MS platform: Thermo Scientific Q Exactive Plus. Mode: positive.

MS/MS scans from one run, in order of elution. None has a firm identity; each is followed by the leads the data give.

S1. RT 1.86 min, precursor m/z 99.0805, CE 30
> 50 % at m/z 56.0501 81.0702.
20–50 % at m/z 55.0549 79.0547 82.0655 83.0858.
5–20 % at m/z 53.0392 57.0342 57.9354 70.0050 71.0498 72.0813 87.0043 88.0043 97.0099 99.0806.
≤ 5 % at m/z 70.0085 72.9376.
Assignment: Likely formula C6H10O ([M+H]+, ion C6H11O+). The spectrum may be mixed.

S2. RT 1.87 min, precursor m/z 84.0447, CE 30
> 50 % at m/z 84.0446 [precursor].
20–50 % at m/z 56.0501 [C3H6N+ (loss of CO)].
≤ 5 % at m/z 53.9126 53.9284 55.0485 55.0549 57.0341 [C3H5O+ (loss of HCN)] 67.0548.
Assignment: Likely formula C4H5NO ([M+H]+, ion C4H6NO+). A better scan would help confirm this. The spectrum may be mixed.

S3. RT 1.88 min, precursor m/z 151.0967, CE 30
> 50 % at m/z 89.0599 [C4H9O2+ (loss of C2H6O2)].
5–20 % at m/z 69.0597 93.0697 105.0700 107.0859 109.0651.
≤ 5 % at m/z 69.0629 81.0701 83.0645 95.0858.
Assignment: [M+H]+ of C6H14O4, probably Triethylene glycol, OCCOCCOCCO. Class: Organooxygen compounds.
Candidates for C6H14O4 [M+H]+, with the chance of each: Triethylene glycol, OCCOCCOCCO: 0.75; other: 0.25

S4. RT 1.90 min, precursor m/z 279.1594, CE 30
> 50 % at m/z 149.0235 [C8H5O3+].
20–50 % at m/z 57.0705 [C4H9+].
5–20 % at m/z 84.0445 87.0445 [C4H7O2+] 104.0532 120.0811 150.0583 167.0818 213.0864 261.0901.
≤ 5 % at m/z 116.0714 133.0327 150.0274 167.0346 219.0570.
Assignment: Likely formula C16H22O4 ([M+H]+, ion C16H23O4+). Class: Benzene and substituted derivatives. A better scan would help confirm this.
Candidates for C16H22O4 [M+H]+, with the chance of each: Diisobutyl phthalate, CC(C)COC(=O)c1ccccc1C(=O)OCC(C)C: 0.09; Octyl hydrogen phthalate, CCCCCCCCOC(=O)c1ccccc1C(=O)O: 0.08; Dibutyl phthalate, CCCCOC(=O)c1ccccc1C(=O)OCCCC: 0.07; other: 0.76

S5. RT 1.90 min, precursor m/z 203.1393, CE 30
> 50 % at m/z 86.0966 [C5H12N+].
5–20 % at m/z 60.0451 [C2H6NO+] 84.0448 [C4H6NO+] 126.0549 [C6H8NO2+ (loss of C3H11NO)] 130.0500 [C5H8NO3+ (loss of C4H11N)] 132.1019 [C6H14NO2+ (loss of C3H5NO)] 138.0551 158.1180 [C8H16NO2+ (loss of CH3NO)] 186.0760 203.1426.
≤ 5 % at m/z 116.0710 144.0658 [C6H10NO3+ (loss of C3H9N)].
Assignment: Likely formula C9H18N2O3 ([M+H]+, ion C9H19N2O3+). Class: Carboxylic acids and derivatives.

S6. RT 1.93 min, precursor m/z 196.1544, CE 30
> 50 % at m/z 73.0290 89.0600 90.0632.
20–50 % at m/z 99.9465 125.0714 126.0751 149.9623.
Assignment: Best ion formula, uncertain: C8H22NO4+. The call may need more than this one scan.

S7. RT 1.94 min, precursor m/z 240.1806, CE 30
> 50 % at m/z 89.0599 [C4H9O2+] 195.1218 [C8H19O5+ (loss of C2H7N)].
20–50 % at m/z 103.0390 [C4H7O3+] 133.0858 194.0820.
5–20 % at m/z 72.0699 76.0923 90.0637 119.8873 146.8472 232.1307.
Assignment: Likely formula C10H22O5 ([M+NH4]+, ion C10H26NO5+). Class: Organooxygen compounds. A better scan would help confirm this.
Candidates for C10H22O5 [M+NH4]+, with the chance of each: 3,6,9,12-Tetraoxatetradecan-1-ol, CCOCCOCCOCCOCCO: 0.39; other: 0.61

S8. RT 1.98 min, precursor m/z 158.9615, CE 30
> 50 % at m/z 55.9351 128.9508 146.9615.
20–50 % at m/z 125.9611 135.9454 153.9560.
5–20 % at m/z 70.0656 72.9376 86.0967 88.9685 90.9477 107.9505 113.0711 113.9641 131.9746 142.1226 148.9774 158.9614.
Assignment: Reads as inorganic or metal-containing ion.
